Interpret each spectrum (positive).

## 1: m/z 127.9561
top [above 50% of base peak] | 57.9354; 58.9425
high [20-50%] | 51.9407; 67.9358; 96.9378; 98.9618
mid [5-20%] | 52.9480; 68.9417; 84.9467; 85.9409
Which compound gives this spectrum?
Reads as inorganic or metal-containing ion. (p = 0.80). RT 93.3 min.

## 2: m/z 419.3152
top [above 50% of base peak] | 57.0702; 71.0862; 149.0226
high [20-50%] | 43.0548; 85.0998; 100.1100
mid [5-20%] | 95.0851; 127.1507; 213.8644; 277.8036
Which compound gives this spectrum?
Best ion formula, uncertain: C26H43O4+. The call may need more than this one scan. (p = 0.67). RT 93.4 min.

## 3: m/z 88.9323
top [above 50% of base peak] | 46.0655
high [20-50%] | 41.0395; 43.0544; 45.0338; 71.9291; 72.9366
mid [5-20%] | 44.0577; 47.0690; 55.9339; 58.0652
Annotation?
Likely iron adduct ion: FeHO2+. (p = 0.97). RT 93.5 min.

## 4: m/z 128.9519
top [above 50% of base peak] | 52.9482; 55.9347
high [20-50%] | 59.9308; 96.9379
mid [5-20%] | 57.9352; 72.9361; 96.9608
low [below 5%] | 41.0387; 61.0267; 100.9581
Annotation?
Reads as inorganic or metal-containing ion. (p = 0.80). RT 93.5 min.

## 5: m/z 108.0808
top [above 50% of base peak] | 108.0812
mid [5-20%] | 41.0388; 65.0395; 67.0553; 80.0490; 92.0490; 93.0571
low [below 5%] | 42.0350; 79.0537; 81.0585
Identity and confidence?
Mass differences fit C2H4 to 80.0490. Main product ions: 92.0490 C6H6N+, 80.0490 C5H6N+, 79.0537 C6H7+, 41.0388 C3H5+. Composition C7H10N+; not identified further. (p = 1.00). RT 93.6 min.

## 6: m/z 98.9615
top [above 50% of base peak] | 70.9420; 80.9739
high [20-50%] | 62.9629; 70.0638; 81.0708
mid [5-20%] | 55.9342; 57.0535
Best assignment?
Reads as inorganic or metal-containing ion. (p = 0.80). RT 93.6 min.

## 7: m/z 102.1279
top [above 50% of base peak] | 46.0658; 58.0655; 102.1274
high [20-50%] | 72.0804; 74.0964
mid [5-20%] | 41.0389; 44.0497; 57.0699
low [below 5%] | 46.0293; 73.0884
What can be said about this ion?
Mass differences fit C2H4 to 74.0964, C2H7N to 57.0699, C4H8 to 46.0658. Fragment formulas: 74.0964 C4H12N+, 58.0655 C3H8N+, 46.0658 C2H8N+. Tentatively Triethylamine, CCN(CC)CC or a related isomer (C6H15N, [M+H]+). (p = 0.50). RT 93.6 min.
Candidates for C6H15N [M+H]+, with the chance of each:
Triethylamine, CCN(CC)CC, p=0.47
none of these, p=0.53

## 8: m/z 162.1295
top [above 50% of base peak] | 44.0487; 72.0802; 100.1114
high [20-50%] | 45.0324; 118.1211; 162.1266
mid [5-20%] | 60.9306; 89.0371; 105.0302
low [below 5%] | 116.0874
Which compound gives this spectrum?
Small ions: 100.1114 C6H14N+, 72.0802 C4H10N+, 44.0487 C2H6N+. RT 93.7 min.

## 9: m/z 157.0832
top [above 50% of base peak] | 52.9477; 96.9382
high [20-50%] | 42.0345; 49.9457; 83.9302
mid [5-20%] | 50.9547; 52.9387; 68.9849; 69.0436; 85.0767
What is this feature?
Reads as inorganic or metal-containing ion. (p = 0.80). RT 93.8 min.

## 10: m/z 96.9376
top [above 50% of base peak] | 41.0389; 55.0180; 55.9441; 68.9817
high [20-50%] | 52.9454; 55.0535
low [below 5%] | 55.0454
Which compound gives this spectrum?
Not annotated. RT 93.8 min.

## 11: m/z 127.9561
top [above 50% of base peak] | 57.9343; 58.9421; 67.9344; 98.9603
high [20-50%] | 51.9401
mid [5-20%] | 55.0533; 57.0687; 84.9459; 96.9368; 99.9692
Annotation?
Reads as inorganic or metal-containing ion. (p = 0.80). RT 93.9 min.

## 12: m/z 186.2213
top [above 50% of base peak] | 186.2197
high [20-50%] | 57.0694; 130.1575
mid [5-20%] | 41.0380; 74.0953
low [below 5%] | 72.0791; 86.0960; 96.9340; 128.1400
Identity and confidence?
Mass differences fit C4H8 to 130.1575. Small ions: 86.0960 C5H12N+, 57.0694 C4H9+. RT 94.0 min.

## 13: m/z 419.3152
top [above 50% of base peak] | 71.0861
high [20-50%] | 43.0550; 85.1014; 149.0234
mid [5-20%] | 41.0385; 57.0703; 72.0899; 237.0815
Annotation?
Fragment formulas: 149.0234 C8H5O3+, 85.1014 C6H13+, 71.0861 C5H11+. Tentatively Diisononyl phthalate, CC(C)CCCCCCOC(=O)c1ccccc1C(=O)OCCCCCCC(C)C or a related isomer (C26H42O4, [M+H]+). (p = 0.69). RT 94.0 min.
Candidates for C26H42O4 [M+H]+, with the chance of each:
Diisononyl phthalate, CC(C)CCCCCCOC(=O)c1ccccc1C(=O)OCCCCCCC(C)C, p=0.69
Bis(3,5,5-trimethylhexyl) phthalate, CC(CCOC(=O)c1ccccc1C(=O)OCCC(C)CC(C)(C)C)CC(C)(C)C, p=0.08
none of these, p=0.23

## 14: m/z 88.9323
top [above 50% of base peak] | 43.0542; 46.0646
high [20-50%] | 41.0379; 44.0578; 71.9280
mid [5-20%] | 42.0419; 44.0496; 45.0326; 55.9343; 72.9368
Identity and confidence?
Likely iron adduct ion: FeHO2+. (p = 0.97). RT 94.1 min.

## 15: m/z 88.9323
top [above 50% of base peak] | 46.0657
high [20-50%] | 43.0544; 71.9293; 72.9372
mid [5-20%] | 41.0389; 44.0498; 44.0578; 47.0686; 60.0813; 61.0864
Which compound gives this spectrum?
Likely iron adduct ion: FeHO2+. (p = 0.97). RT 94.1 min.

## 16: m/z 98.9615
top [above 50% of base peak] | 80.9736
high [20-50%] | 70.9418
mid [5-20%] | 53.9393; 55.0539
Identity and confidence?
Reads as inorganic or metal-containing ion. (p = 0.80). RT 94.2 min.

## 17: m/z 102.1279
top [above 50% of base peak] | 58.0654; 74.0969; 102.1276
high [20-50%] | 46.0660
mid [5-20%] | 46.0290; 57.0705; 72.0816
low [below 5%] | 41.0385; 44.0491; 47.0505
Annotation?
Mass differences fit C2H4 to 74.0969, C4H8 to 46.0660. Fragments: 74.0969 C4H12N+, 58.0654 C3H8N+, 46.0660 C2H8N+. Tentatively Triethylamine, CCN(CC)CC or a related isomer (C6H15N, [M+H]+). (p = 0.50). RT 94.2 min.
Candidates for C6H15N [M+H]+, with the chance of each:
Triethylamine, CCN(CC)CC, p=0.47
none of these, p=0.53

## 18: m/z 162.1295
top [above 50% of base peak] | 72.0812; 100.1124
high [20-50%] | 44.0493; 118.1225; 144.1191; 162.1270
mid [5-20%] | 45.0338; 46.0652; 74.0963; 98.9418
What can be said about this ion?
Mass differences fit H2O to 144.1191. Small ions: 100.1124 C6H14N+, 74.0963 C4H12N+, 46.0652 C2H8N+, 44.0493 C2H6N+. RT 94.2 min.

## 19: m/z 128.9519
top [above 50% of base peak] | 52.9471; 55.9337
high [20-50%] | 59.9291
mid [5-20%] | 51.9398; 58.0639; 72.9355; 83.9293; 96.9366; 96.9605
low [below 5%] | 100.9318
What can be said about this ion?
Reads as inorganic or metal-containing ion. (p = 0.80). RT 94.3 min.

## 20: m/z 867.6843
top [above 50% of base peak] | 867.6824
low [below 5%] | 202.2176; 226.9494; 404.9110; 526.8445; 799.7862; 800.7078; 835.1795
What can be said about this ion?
Composition C53H96KO6+; not identified further. Another ion of the same compound would help confirm this. RT 94.4 min.

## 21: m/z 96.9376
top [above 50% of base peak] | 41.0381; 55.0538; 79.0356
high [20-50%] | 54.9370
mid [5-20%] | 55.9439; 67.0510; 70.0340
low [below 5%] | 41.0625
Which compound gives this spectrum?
Unassigned. RT 94.4 min.

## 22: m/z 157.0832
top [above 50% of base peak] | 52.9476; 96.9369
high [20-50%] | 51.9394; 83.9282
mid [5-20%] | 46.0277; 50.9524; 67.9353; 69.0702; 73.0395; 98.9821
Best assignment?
Reads as inorganic or metal-containing ion. (p = 0.80). RT 94.4 min.

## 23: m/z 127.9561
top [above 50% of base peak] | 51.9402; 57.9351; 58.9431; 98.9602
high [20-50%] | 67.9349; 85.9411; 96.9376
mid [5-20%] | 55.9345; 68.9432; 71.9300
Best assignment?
Reads as inorganic or metal-containing ion. (p = 0.80). RT 94.5 min.

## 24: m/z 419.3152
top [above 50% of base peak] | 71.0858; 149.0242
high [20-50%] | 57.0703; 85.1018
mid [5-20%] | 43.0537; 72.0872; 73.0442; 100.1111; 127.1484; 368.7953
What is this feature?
Tentatively Diisononyl phthalate, CC(C)CCCCCCOC(=O)c1ccccc1C(=O)OCCCCCCC(C)C or a related isomer (C26H42O4, [M+H]+). Likely class: Benzene and substituted derivatives. This scan alone may not settle the call. (p = 0.66). RT 94.7 min.
Candidates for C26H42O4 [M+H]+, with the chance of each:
Diisononyl phthalate, CC(C)CCCCCCOC(=O)c1ccccc1C(=O)OCCCCCCC(C)C, p=0.66
Bis(3,5,5-trimethylhexyl) phthalate, CC(CCOC(=O)c1ccccc1C(=O)OCCC(C)CC(C)(C)C)CC(C)(C)C, p=0.07
none of these, p=0.27

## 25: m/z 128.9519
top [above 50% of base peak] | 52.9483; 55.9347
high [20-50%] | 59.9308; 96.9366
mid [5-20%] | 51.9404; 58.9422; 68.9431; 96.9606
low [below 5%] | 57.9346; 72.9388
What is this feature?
Reads as inorganic or metal-containing ion. (p = 0.80). RT 94.7 min.

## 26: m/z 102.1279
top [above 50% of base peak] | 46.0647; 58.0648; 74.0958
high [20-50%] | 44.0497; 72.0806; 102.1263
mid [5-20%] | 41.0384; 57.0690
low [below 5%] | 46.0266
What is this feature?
Mass differences fit C2H4 to 74.0958, C2H7N to 57.0690, C4H8 to 46.0647. Fragment formulas: 74.0958 C4H12N+, 72.0806 C4H10N+, 58.0648 C3H8N+, 57.0690 C4H9+, 46.0647 C2H8N+, 44.0497 C2H6N+. Tentatively Triethylamine, CCN(CC)CC or a related isomer (C6H15N, [M+H]+). (p = 0.50). RT 94.8 min.
Candidates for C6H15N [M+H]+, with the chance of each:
Triethylamine, CCN(CC)CC, p=0.48
none of these, p=0.52

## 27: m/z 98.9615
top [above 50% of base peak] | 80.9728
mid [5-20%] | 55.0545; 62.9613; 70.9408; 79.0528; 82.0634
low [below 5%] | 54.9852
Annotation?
Reads as inorganic or metal-containing ion. (p = 0.80). RT 94.8 min.

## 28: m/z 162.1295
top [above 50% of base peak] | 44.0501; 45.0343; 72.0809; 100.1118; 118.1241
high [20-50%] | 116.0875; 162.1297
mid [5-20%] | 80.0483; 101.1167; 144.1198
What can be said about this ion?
Mass differences fit H2O to 144.1198, C2H6O to 116.0875. Small ions: 100.1118 C6H14N+, 72.0809 C4H10N+, 44.0501 C2H6N+. RT 94.8 min.

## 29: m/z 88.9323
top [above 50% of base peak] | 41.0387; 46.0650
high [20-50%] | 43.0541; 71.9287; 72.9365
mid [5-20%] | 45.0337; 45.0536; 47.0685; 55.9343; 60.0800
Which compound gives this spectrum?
Likely iron adduct ion: FeHO2+. (p = 0.97). RT 94.9 min.

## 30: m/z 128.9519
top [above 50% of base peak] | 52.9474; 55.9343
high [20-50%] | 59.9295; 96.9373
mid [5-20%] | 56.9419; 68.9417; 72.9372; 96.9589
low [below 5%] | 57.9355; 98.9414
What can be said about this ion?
Reads as inorganic or metal-containing ion. (p = 0.80). RT 94.9 min.

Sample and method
Source: Homo sapiens
Instrument: 6545 Q-TOF LC/MS
Study: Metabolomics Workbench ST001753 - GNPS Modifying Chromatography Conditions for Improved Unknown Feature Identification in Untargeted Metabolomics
